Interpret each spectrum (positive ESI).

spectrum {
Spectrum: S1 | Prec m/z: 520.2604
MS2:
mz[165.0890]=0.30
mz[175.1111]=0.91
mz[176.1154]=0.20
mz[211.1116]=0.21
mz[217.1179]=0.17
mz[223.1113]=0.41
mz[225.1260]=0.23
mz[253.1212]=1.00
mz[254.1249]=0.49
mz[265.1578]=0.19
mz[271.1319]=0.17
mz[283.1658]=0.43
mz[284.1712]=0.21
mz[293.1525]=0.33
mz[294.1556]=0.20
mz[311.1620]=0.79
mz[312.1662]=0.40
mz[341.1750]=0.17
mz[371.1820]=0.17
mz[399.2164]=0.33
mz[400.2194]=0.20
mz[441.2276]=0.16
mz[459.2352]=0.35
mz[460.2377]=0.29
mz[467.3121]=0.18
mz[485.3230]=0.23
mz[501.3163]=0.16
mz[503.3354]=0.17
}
C28H39O9+; most likely C28H38O9 as [M+H]+. No structure assigned. What was isolated is the M+1 isotope of that ion. (p = 0.82). Eluted at 3.1 min.

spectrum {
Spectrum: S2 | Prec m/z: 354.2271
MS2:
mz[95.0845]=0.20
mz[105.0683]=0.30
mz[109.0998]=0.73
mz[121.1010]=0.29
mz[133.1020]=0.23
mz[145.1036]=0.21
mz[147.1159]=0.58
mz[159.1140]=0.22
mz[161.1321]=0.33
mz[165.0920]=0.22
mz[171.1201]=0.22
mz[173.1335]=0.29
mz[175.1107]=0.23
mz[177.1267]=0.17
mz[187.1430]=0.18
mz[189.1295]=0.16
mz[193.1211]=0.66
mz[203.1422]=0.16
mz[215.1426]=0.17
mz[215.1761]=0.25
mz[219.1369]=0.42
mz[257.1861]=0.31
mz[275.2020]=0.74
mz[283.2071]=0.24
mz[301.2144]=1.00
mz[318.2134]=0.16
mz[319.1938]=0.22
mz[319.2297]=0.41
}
Composition C19H32NO5+; not identified further. Eluted at 3.2 min.

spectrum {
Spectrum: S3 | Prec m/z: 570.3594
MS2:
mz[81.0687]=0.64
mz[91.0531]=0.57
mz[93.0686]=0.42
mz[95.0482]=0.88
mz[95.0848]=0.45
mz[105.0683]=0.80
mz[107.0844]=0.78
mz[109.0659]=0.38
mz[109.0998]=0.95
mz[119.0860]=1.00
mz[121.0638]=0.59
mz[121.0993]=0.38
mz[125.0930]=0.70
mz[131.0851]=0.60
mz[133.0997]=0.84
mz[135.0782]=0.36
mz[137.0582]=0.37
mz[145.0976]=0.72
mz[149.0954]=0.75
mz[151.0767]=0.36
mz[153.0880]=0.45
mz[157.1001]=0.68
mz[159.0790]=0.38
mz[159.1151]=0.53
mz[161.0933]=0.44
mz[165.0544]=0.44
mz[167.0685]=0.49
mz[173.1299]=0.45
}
Composition C30H52NO9+; not identified further. (p = 0.95). Eluted at 3.2 min.
Assigned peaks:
- 81.0687 = C6H9+
- 91.0531 = C7H7+
- 93.0686 = C7H9+
- 95.0482 = C6H7O+
- 95.0848 = C7H11+
- 107.0844 = C8H11+
- 109.0998 = C8H13+
- 121.0638 = C8H9O+
- 131.0851 = C10H11+
- 137.0582 = C8H9O2+
- 149.0954 = C10H13O+
- 157.1001 = C12H13+
- 159.0790 = C11H11O+
- 165.0544 = C9H9O3+
- 167.0685 = C9H11O3+

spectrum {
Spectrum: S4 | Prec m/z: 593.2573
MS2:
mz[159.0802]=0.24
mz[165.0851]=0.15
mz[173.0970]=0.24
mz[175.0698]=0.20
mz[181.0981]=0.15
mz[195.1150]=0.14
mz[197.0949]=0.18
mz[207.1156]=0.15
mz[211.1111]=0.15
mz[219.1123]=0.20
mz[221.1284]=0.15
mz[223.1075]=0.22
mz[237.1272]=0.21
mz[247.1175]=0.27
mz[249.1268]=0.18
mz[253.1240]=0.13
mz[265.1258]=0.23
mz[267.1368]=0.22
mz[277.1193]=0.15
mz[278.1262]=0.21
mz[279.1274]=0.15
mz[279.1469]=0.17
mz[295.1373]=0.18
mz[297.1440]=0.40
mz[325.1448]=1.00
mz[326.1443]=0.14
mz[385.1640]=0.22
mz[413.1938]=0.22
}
Losses from the precursor: C6H12O6 to 413.1938. No formula scored well. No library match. Eluted at 3.3 min.

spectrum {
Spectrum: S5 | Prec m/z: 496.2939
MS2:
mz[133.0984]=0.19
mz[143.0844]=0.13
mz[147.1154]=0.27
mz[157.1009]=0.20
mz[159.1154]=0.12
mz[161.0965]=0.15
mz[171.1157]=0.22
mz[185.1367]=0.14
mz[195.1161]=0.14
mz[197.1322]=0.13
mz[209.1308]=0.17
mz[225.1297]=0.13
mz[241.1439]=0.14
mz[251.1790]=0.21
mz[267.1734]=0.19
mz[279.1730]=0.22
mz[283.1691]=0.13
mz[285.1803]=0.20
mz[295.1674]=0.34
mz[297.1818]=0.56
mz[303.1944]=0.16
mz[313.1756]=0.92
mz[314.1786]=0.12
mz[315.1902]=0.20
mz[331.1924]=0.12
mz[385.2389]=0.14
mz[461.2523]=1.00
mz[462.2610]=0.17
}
Small ions: 171.1157 C13H15+, 159.1154 C12H15+, 157.1009 C12H13+, 147.1154 C11H15+, 143.0844 C11H11+. No formula scored well. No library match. Eluted at 3.4 min.

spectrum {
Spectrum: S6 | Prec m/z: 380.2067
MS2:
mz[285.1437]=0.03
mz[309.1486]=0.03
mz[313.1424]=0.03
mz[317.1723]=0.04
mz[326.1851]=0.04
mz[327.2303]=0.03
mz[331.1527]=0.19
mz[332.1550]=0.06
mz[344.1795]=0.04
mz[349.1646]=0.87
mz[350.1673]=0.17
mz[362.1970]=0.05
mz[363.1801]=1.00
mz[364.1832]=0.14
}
Losses from the precursor: NH3 to 363.1801, CH5N to 349.1646. Formula candidates: C20H30NO6+ (score 0.93, explains 56%). Under C20H30NO6+: peaks explained: 363.1801 C20H27O6+, 349.1646 C19H25O6+, 331.1527 C19H23O5+. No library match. Eluted at 3.4 min.

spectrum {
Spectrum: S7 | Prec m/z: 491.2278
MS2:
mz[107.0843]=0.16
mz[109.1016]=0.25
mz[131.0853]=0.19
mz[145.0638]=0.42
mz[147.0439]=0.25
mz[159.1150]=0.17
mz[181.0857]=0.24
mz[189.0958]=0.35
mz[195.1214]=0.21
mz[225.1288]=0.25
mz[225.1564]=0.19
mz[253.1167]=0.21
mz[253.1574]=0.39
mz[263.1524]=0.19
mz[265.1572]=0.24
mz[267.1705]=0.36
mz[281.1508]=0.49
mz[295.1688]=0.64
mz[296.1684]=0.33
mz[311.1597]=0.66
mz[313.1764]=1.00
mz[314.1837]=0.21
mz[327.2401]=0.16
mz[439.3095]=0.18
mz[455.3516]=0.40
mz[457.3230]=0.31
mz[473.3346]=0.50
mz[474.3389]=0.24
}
Small ions: 131.0853 C10H11+, 109.1016 C8H13+, 107.0843 C8H11+. No formula scored well. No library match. Eluted at 3.4 min.

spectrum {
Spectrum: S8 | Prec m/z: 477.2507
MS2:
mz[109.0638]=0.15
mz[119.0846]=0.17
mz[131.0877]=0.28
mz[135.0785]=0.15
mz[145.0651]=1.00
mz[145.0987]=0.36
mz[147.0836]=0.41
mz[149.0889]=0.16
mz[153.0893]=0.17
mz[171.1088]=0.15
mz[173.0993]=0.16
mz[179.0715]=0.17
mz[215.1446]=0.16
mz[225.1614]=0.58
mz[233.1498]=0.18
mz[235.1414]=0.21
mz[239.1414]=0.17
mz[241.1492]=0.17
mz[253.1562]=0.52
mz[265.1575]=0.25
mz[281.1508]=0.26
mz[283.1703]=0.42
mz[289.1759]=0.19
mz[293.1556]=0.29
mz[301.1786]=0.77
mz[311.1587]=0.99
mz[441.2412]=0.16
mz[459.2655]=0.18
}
Small ions: 119.0846 C9H11+. No formula scored well. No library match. Eluted at 3.5 min.

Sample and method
Sample origin: Euphorbia myrsinites
MS platform: Maxis II q-TOF
Preparation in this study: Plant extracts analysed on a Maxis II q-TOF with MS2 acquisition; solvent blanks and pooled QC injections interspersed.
Project: Various plant parts
